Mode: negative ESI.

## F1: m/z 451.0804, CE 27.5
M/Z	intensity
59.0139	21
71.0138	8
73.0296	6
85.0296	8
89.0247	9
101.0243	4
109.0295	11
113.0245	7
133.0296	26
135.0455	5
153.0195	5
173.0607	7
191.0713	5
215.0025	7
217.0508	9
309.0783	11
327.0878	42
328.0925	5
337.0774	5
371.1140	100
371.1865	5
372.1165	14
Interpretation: Best ion formula, uncertain: C21H20ClO9-. Confidence 0.60.
Annotated peaks: 59.0139: C2H3O2-; 71.0138: C3H3O2-; 73.0296: C3H5O2-; 85.0296: C4H5O2-; 89.0247: C3H5O3-; 101.0243: C4H5O3-; 109.0295: C6H5O2-; 113.0245: C5H5O3-; 133.0296: C8H5O2-; 135.0455: C8H7O2-; 153.0195: C7H5O4-; 173.0607: C11H9O2-; 191.0713: C11H11O3-; 217.0508: C12H9O4-; 309.0783: C18H13O5- (C3H7ClO4 lost); 327.0878: C18H15O6- (C3H5ClO3 lost); 371.1140: C20H19O7- (CHClO2 lost)

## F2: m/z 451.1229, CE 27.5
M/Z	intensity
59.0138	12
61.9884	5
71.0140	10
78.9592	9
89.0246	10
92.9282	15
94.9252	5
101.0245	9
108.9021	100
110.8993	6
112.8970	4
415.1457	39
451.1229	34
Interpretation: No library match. No formula scored well. Precursor loses HCl to 415.1457. By mass alone: 101.0245 C4H5O3-, 89.0246 C3H5O3-, 71.0140 C3H3O2-, 59.0138 C2H3O2-.

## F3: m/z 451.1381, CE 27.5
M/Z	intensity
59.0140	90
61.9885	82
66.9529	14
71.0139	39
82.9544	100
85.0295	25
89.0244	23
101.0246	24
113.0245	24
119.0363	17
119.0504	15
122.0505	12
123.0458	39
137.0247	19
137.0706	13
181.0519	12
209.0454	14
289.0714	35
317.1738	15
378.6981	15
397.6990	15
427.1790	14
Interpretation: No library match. No formula scored well. By mass alone: 123.0458 C7H7O2-, 119.0363 C5H3N4-, 113.0245 C5H5O3-, 101.0246 C4H5O3-, 89.0244 C3H5O3-, 85.0295 C4H5O2-, 71.0139 C3H3O2-, 59.0140 C2H3O2-. Possible markers: 113.0245 (hexuronic acid or hexose fragment), 89.0244 (lactate).

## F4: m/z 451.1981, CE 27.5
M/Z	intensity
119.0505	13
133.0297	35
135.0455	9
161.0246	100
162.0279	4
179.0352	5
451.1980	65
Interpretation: Best ion formula, uncertain: C23H31O9-. Confidence 0.51.
Annotated peaks: 119.0505: C8H7O-; 133.0297: C8H5O2-; 135.0455: C8H7O2-; 161.0246: C9H5O3-; 179.0352: C9H7O4-; 451.1980: precursor

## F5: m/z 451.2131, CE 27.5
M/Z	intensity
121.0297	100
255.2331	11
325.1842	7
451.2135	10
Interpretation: C27H31O6-; most likely C27H32O6 as [M-H]-. No structure assigned. Confidence 0.84.
Annotated peaks: 121.0297: C7H5O2-; 451.2135: precursor

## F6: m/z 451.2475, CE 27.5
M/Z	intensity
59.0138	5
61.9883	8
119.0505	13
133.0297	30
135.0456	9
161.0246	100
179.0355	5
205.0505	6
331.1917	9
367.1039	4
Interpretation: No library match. Formula candidates: C28H35O5-, score 0.25. By mass alone: 59.0138 C2H3O2-.

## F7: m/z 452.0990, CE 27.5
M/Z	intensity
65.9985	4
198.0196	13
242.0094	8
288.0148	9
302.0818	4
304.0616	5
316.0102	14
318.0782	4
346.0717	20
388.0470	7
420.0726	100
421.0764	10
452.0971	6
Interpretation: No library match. Formula candidates: C23H18NO9-, score 0.88. If right, neutral C23H19NO9, [M-H]-. Under C23H18NO9-: fragment formulas: 420.0726 C22H14NO8-, 346.0717 C20H12NO5-, 318.0782 C19H12NO4-, 304.0616 C18H10NO4-, 302.0818 C19H12NO3-, 65.9985 C3NO-. Precursor loses CH4O to 420.0726.

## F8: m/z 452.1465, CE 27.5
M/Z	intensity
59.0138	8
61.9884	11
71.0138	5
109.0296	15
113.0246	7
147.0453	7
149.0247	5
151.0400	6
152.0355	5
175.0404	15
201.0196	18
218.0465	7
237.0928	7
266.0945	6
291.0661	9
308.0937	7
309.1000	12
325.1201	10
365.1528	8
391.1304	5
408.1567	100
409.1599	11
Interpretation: Best ion formula, uncertain: C23H22N3O7-. Confidence 0.63.
Annotated peaks: 59.0138: C2H3O2-; 71.0138: C3H3O2-; 109.0296: C6H5O2-; 113.0246: C5H5O3-; 147.0453: C9H7O2-; 149.0247: C8H5O3-; 151.0400: C8H7O3-; 152.0355: C7H6NO3-; 175.0404: C10H7O3-; 218.0465: C11H8NO4-; 237.0928: C16H13O2-; 266.0945: C15H12N3O2- (C8H10O5 lost); 291.0661: C18H11O4- (C5H11N3O3 lost); 308.0937: C18H14NO4- (C5H8N2O3 lost); 309.1000: C18H15NO4-•; 325.1201: C18H17N2O4- (C5H5NO3 lost); 391.1304: C22H19N2O5- (CH3NO2 lost); 408.1567: C22H22N3O5- (CO2 lost)

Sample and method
Organism listed for the study: Scutellaria barbata
Mass spectrometer: Q Exactive
Dataset: Reference metabolome of Scutellaria barbata, several tissues, redundant spectra removed
